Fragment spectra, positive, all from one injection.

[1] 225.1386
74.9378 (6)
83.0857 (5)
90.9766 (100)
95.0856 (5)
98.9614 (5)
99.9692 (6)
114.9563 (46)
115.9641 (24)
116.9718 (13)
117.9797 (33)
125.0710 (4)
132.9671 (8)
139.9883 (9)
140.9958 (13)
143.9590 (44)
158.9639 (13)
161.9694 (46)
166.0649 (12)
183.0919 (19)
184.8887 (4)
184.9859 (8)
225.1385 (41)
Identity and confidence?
Tentative composition C15H17N2+. This spectrum alone may not be enough to confirm it. Some main peaks are unassigned, so the spectrum may be mixed. It comes off at 7.1 min.

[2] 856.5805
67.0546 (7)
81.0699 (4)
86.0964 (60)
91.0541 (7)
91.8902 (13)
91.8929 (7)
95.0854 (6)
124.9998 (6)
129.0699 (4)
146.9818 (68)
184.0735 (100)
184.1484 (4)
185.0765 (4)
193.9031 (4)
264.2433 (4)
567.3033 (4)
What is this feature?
Tentative composition C48H84NNaO8P+. Confidence 0.52. It comes off at 7.1 min.
Peak formulas, by exact mass: 67.0546 C5H7+; 81.0699 C6H9+; 86.0964 C5H12N+; 91.0541 C7H7+; 95.0854 C7H11+; 129.0699 C10H9+; 146.9818 C2H5NaO4P+

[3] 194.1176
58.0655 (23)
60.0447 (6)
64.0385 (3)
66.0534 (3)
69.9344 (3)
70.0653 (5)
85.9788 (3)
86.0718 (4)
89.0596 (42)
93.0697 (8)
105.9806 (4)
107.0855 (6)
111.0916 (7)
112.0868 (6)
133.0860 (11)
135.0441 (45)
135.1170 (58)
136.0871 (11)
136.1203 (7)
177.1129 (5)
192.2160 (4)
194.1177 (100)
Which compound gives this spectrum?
Tentative composition C11H16NO2+. Confidence 0.80. It comes off at 7.1 min.
Ranked candidates: (3-carboxyphenyl)methyl-trimethylazanium, C[N+](C)(C)Cc1cccc(C(=O)O)c1 as [M]+ (0.30); (4-carboxyphenyl)methyl-trimethylazanium, C[N+](C)(C)Cc1ccc(C(=O)O)cc1 as [M]+ (0.17); 1,3-Benzodioxolylbutanamine, CCC(N)Cc1ccc2c(c1)OCO2 as [M+H]+ (0.07); not listed (0.46)
Peak formulas, by exact mass: 58.0655 C3H8N+ (loss of C8H8O2); 60.0447 C2H6NO+ (loss of C9H10O); 64.0385 CH6NO2+ (loss of C10H10); 70.0653 C4H8N+ (loss of C7H8O2); 93.0697 C7H9+ (loss of C4H7NO2); 107.0855 C8H11+ (loss of C3H5NO2); 135.0441 C8H7O2+ (loss of C3H9N); 135.1170 C10H15+ (loss of CHNO2); 194.1177 precursor

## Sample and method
Instrument: Q Exactive
This injection: run type: blank
Title: Mice GI lumen contents
Accession: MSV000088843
